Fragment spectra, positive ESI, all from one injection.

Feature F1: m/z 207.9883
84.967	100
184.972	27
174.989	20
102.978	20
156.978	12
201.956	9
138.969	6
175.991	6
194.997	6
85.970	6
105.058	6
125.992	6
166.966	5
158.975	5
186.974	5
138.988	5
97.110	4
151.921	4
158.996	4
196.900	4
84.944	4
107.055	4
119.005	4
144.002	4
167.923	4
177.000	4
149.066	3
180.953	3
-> Reads as inorganic or metal-containing ion. (p = 0.80). tR 401 s.

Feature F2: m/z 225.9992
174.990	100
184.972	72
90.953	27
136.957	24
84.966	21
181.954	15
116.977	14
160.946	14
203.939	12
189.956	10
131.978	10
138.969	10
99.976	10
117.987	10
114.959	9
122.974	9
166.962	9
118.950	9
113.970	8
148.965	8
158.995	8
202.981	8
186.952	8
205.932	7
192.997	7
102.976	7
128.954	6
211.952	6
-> Candidate ion formulas, none certain: C9H8NO2S2+, score 0.26. tR 404 s.

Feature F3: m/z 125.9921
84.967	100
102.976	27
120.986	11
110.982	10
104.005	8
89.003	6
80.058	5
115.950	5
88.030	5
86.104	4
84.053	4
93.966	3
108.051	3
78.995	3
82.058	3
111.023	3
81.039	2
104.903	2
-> Reads as inorganic or metal-containing ion. (p = 0.80). tR 407 s.

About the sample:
Mass spectrometer: impact
Study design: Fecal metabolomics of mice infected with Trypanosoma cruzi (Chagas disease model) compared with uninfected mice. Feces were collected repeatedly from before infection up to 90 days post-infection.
Method: LC-MS C18 positive ESI, maXis Impact
Run type: blank
Accession: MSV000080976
